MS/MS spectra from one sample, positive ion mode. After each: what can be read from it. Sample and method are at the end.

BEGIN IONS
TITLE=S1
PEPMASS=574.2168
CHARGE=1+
92.042 12
136.062 100 C5H6N5+
234.883 3
298.097 10
299.111 36 C10H15N6O5+
335.937 3
501.976 3
END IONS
Tentative composition C27H28N9O6+. Confidence 0.71. RT 6.6 min.

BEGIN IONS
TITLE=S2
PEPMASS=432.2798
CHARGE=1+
87.045 4
89.061 100 C4H9O2+ from *CCOCCO
90.064 3
92.045 2
133.087 53 C6H13O3+ from *CCOCCOCCO
177.112 11 C8H17O4+ from *CCOCCOCCOCCO
END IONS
Likely Nonaethylene glycol, OCCOCCOCCOCCOCCOCCOCCOCCOCCO (C18H38O10, [M+NH4]+). Class: Organooxygen compounds. Confidence 0.87. RT 6.7 min.
Possible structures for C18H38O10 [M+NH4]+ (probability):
Nonaethylene glycol, OCCOCCOCCOCCOCCOCCOCCOCCOCCO 87%
none of these 13%

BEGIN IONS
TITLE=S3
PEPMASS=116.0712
55.019 4 C3H3O+ (loss of C2H7NO)
68.998 5
69.071 2
70.066 100 C4H8N+ (loss of CH2O2)
71.069 4
72.082 22 C4H10N+ (loss of CO2)
74.097 5
86.097 6
87.009 2
87.045 2
100.113 21
114.066 4
114.092 18
116.071 22 C5H10NO2+ precursor
END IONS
[M+H]+ of C5H9NO2; a weak lead is Proline, O=C(O)C1CCCN1 or something close to it. Class: Carboxylic acids and derivatives. Confidence 0.69. RT 7.2 min.
Possible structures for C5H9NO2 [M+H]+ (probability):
Proline, O=C(O)C1CCCN1 48%
none of these 52%

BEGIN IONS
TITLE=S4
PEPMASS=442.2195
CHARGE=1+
86.097 12 C5H12N+
104.108 69 C5H14NO+
105.111 6
125.000 2
152.057 14
184.074 100 C5H15NO4P+
185.078 7
424.208 4
END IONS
Likely formula C18H36NO9P ([M+H]+, ion C18H37NO9P+). Class: Glycerophospholipids. Confidence 0.90. RT 7.4 min.

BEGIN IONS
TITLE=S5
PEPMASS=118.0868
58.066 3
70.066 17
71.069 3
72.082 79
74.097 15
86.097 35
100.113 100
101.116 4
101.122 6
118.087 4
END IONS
The ion is C5H12NO2+. RT 7.7 min.

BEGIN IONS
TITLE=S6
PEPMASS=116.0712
68.998 4
70.066 100 C4H8N+ (loss of CH2O2)
72.082 19 C4H10N+ (loss of CO2)
74.097 4
86.097 9
87.009 4
88.076 4 C4H10NO+ (loss of CO)
100.113 19
114.067 4
114.092 9
116.071 23
END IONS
[M+H]+ of C5H9NO2; a weak lead is Proline, O=C(O)C1CCCN1 or something close to it. Confidence 0.69. RT 7.9 min.
Possible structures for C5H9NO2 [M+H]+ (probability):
Proline, O=C(O)C1CCCN1 48%
none of these 52%

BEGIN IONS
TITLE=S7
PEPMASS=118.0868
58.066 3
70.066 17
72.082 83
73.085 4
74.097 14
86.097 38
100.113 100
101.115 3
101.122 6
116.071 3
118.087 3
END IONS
The ion is C5H12NO2+. RT 8.7 min.

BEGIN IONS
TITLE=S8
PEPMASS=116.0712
68.998 4
70.066 100 C4H8N+ (loss of CH2O2)
71.069 4
72.082 18 C4H10N+ (loss of CO2)
74.097 3
86.097 9
87.008 5
100.113 15
114.066 3
114.092 11
116.071 26
END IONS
[M+H]+ of C5H9NO2; a weak lead is Proline, O=C(O)C1CCCN1 or something close to it. Class: Carboxylic acids and derivatives. Confidence 0.69. RT 8.9 min.
Possible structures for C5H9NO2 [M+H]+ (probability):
Proline, O=C(O)C1CCCN1 48%
none of these 52%

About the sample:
Sample origin: Homo sapiens
Mass spectrometer: Q Exactive
Material: cultured cells
Dataset: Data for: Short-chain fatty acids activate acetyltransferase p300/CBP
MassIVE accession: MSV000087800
